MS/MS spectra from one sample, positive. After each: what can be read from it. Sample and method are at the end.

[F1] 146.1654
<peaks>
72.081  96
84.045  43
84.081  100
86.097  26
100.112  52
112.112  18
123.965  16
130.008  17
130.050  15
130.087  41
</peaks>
[M+H]+ of C7H19N3, probably spermidine, NCCCCNCCCN. Much of the strong signal is not assigned to this ion. Retention 0.8 min.

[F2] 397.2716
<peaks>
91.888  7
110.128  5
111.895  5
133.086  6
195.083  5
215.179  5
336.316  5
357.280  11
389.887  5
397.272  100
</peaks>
Best ion formula, uncertain: C24H38NaO3+. This scan alone may not settle the call. Retention 4.3 min.

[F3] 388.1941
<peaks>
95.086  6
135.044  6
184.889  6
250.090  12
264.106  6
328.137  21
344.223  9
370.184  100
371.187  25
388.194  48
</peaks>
Ranked ion formulas (unconfirmed): C22H30NO3S+, score 0.87. Top candidate: [M+H]+ of C22H29NO3S. If C22H30NO3S+: main product ions: 370.184 C22H28NO2S+, 344.223 C21H30NO3+, 328.137 C19H22NO2S+, 264.106 C14H18NO2S+, 250.090 C13H16NO2S+, 135.044 C8H7O2+, 95.086 C7H11+. Neutral losses: H2O to 370.184. Retention 5.7 min.

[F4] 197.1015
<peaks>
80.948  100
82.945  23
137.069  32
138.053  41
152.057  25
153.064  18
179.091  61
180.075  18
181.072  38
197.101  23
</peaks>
Ion C6H14N4NaO2+, likely [M+Na]+ of C6H14N4O2; structure open. Retention 0.2 min.

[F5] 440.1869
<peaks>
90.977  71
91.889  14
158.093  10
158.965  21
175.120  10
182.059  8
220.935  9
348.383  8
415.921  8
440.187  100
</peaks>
Best ion formula, uncertain: C23H31NNaO4S+. Another ion of the same compound would help confirm this. Retention 5.1 min.

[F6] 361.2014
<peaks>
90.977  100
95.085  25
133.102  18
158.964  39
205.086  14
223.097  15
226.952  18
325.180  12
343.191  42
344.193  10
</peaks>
Best ion formula, uncertain: C21H29O5+. Much of the strong signal is not assigned to this ion. Retention 4.1 min.

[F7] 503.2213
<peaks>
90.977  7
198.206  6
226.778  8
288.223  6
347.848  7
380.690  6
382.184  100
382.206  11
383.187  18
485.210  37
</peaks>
Ranked ion formulas (unconfirmed): C26H35N2O6S+, score 0.52. Top candidate: [M+H]+ of C26H34N2O6S. If C26H35N2O6S+: peaks explained: 485.210 C26H33N2O5S+, 382.206 C20H32NO4S+, 382.184 C23H28NO2S+. Neutral losses: H2O to 485.210. Retention 5.2 min.

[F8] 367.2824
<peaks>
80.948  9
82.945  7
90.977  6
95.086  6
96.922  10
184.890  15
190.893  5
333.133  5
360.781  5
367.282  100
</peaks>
The ion is C20H40NaO4+. Another ion of the same compound would help confirm this. Retention 6.2 min.

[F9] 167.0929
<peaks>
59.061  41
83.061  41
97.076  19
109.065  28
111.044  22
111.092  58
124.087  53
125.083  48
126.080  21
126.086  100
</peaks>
Ion C7H11N4O+, likely [M+H]+ of C7H10N4O; structure open. Class: Organonitrogen compounds. This scan alone may not settle the call. Retention 7.9 min.
Peak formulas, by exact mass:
- 59.061: C2H7N2+
- 83.061: C4H7N2+ loss of C3H4N2O
- 97.076: C5H9N2+ loss of C2H2N2O
- 111.092: C6H11N2+ loss of CN2O
- 124.087: C6H10N3+ loss of HNCO
- 125.083: C5H9N4+ loss of C2H2O
Possible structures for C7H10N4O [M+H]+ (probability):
- CC(=O)Nc1nc(C)nc(C)n1 (in silico), p=0.06
- CC(=O)Nc1nnc(C)c(C)n1 (in silico), p=0.05
- N-[6-(methylamino)pyrimidin-4-yl]acetamide, CNc1cc(NC(C)=O)ncn1, p=0.04
- other, p=0.85

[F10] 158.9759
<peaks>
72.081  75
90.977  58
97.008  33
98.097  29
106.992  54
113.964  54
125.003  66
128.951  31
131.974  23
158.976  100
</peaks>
Not annotated. Retention 3.9 min.

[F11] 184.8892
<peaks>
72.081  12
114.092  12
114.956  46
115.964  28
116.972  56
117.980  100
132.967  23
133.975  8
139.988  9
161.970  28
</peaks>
Reads as inorganic or metal-containing ion. Retention 7.4 min.

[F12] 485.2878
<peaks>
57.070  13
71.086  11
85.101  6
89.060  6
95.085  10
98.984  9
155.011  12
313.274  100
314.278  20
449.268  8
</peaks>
A weak lead: LPG 16:0, C22H45O9P, [M+H]+. Retention 5.7 min.
Peak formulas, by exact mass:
- 57.070: C4H9+
- 71.086: C5H11+
- 85.101: C6H13+
- 89.060: C4H9O2+
- 95.085: C7H11+
- 98.984: H4O4P+
- 155.011: C3H8O5P+
- 313.274: C19H37O3+
- 449.268: C22H42O7P+ loss of 2 H2O

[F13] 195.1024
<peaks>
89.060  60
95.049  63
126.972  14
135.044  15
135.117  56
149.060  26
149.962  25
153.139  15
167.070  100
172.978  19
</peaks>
Ion C11H15O3+, likely [M+H]+ of C11H14O3; structure open. Retention 4.9 min.
Peak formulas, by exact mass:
- 95.049: C6H7O+
- 135.044: C8H7O2+ loss of C3H8O
- 149.060: C9H9O2+ loss of C2H6O
- 167.070: C9H11O3+ loss of C2H4

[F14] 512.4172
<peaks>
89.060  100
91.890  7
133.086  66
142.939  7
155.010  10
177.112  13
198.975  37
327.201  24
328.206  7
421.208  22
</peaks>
Ion C26H58NO8+, likely [M+NH4]+ of C26H54O8; structure open. Class: Organooxygen compounds. This scan alone may not settle the call. Retention 6.0 min.
Peak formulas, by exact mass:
- 89.060: C4H9O2+
- 133.086: C6H13O3+
- 177.112: C8H17O4+
- 327.201: C14H31O8+
Possible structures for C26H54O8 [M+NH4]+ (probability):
- Dodecylheptaglycol, CCCCCCCCCCCCOCCOCCOCCOCCOCCOCCOCCO, p=0.27
- CCCCCCCCCCC(C)OCCOCCOCCOCCOCCOCCOCCO (in silico), p=0.04
- other, p=0.69

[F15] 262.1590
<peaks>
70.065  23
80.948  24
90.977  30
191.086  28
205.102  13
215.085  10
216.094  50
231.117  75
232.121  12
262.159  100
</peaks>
Tentatively Norcyclobenzaprine, CNCCC=C1c2ccccc2C=Cc2ccccc21 or a related isomer (C19H19N, [M+H]+). Class: Dibenzocycloheptenes. Retention 3.7 min.
Peak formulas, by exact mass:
- 70.065: C4H8N+
- 191.086: C15H11+ loss of C4H9N
- 205.102: C16H13+ loss of C3H7N
- 216.094: C17H12+•
- 231.117: C18H15+ loss of CH5N
- 262.159: precursor
Possible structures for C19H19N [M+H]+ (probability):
- Norcyclobenzaprine, CNCCC=C1c2ccccc2C=Cc2ccccc21, p=0.35
- CNCC=CC12CC(c3ccccc31)c1ccccc12, p=0.10
- CNCCC=C1C=c2ccccc2=Cc2ccccc21, p=0.07
- other, p=0.48

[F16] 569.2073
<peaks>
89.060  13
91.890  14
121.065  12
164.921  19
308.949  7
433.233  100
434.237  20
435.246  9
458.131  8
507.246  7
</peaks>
Fragments with one fitting formula: 121.065 C8H9O+, 89.060 C4H9O2+. Retention 4.8 min.

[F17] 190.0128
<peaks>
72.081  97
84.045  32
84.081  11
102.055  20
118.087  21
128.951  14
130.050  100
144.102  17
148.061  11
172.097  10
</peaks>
Best ion formula, uncertain: C5H5KN5O+. Another ion of the same compound would help confirm this. Much of the strong signal is not assigned to this ion. Retention 0.3 min.

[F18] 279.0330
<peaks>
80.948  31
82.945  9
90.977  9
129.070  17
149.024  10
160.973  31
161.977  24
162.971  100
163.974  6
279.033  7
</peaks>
Fragments with one fitting formula: 129.070 C10H9+. Retention 3.9 min.

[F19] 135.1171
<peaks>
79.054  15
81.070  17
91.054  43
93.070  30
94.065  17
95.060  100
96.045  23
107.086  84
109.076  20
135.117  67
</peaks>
Tentatively Carveol, C=C(C)C1CC=C(C)C(O)C1 (C10H16O, [M+H-H2O]+). Retention 5.2 min.

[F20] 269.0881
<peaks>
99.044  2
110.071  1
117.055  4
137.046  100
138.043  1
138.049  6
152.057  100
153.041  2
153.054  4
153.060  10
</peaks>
[M+H]+ of C10H12N4O5, probably Inosine, O=c1nc[nH]c2c1ncn2C1OC(CO)C(O)C1O. Retention 0.4 min.

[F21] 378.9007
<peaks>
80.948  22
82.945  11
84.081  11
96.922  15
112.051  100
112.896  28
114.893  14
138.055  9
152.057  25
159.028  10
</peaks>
Fragments with one fitting formula: 138.055 C7H8NO2+, 112.051 C4H6N3O+, 84.081 C5H10N+. Retention 0.3 min.

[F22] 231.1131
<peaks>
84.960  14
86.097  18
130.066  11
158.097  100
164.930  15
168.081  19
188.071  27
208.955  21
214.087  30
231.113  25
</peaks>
Tentatively Tetrahydroharman-3-carboxylic acid, CC1NC(C(=O)O)Cc2c1[nH]c1ccccc21 (C13H14N2O2, [M+H]+). Class: Harmala alkaloids. This scan alone may not settle the call. Retention 2.1 min.
Peak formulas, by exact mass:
- 130.066: C9H8N+
- 158.097: C11H12N+ loss of C2H3NO2
- 168.081: C12H10N+ loss of CH5NO2
- 188.071: C11H10NO2+ loss of C2H5N
- 214.087: C13H12NO2+ loss of NH3
- 231.113: precursor
Possible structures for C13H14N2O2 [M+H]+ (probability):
- Tetrahydroharman-3-carboxylic acid, CC1NC(C(=O)O)Cc2c1[nH]c1ccccc21, p=0.70
- other, p=0.30

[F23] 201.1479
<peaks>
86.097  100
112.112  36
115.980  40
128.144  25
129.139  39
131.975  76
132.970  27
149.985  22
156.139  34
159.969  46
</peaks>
Fragments with one fitting formula: 156.139 C9H18NO+, 129.139 C7H17N2+, 128.144 C8H18N+. Retention 0.4 min.

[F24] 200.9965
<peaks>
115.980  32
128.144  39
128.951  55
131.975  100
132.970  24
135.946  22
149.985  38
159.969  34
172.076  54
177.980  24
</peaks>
Reads as inorganic or metal-containing ion. Retention 2.7 min.

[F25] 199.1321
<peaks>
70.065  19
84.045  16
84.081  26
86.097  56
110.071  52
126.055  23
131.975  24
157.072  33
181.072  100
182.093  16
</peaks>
Fragments with one fitting formula: 126.055 C6H8NO2+, 110.071 C5H8N3+. Retention 0.3 min.

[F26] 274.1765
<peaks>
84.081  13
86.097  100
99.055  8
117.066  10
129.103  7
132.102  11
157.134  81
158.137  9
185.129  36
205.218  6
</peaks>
Ion C12H24N3O4+, likely [M+H]+ of C12H23N3O4; structure open. Class: Polypeptides. Retention 0.6 min.
Peak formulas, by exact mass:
- 84.081: C5H10N+
- 86.097: C5H12N+
- 99.055: C4H7N2O+
- 117.066: C4H9N2O2+
- 129.103: C6H13N2O+
- 132.102: C6H14NO2+
- 157.134: C8H17N2O+
- 185.129: C9H17N2O2+ loss of C3H7NO2
Possible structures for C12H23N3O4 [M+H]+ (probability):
- Ile-Ala-Ala, CCC(C)C(N)C(=O)NC(C)C(=O)NC(C)C(=O)O, p=0.13
- Leu-Ala-Ala, CC(C)CC(N)C(=O)NC(C)C(=O)NC(C)C(=O)O, p=0.07
- Ala-Ile-Ala, CCC(C)C(NC(=O)C(C)N)C(=O)NC(C)C(=O)O, p=0.05
- Ala-Leu-Ala, CC(C)CC(NC(=O)C(C)N)C(=O)NC(C)C(=O)O, p=0.03
- other, p=0.72

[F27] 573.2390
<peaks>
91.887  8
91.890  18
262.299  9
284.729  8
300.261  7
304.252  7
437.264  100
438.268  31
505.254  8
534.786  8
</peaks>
Best ion formula, uncertain: C33H34FN2O6+. This scan alone may not settle the call. Retention 4.9 min.
Peak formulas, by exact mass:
- 437.264: C32H34F+

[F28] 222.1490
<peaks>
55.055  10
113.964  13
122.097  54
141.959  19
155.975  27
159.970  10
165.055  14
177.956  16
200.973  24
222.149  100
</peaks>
Best ion formula, uncertain: C13H20NO2+. Retention 1.2 min.

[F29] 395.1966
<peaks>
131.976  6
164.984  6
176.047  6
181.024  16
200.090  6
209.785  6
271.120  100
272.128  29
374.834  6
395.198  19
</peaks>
Best ion formula, uncertain: C23H27N2O4+. Retention 3.0 min.
Peak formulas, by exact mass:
- 181.024: C7H5N2O4+
- 271.120: C16H17NO3+•
- 272.128: C16H18NO3+
- 395.198: precursor

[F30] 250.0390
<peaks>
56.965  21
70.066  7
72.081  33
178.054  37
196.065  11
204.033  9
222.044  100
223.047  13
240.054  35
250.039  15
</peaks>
Probably not a sample metabolite as such: calcium adduct ion, CaC10H12NO4+. Retention 0.5 min.

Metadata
Source: Homo sapiens
MS platform: Q Exactive
Preparation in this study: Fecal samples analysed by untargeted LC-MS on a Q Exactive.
Material: feces
Clinical group: inflammatory bowel disease
Data set: IBD Stool Samples Metabolomics
MassIVE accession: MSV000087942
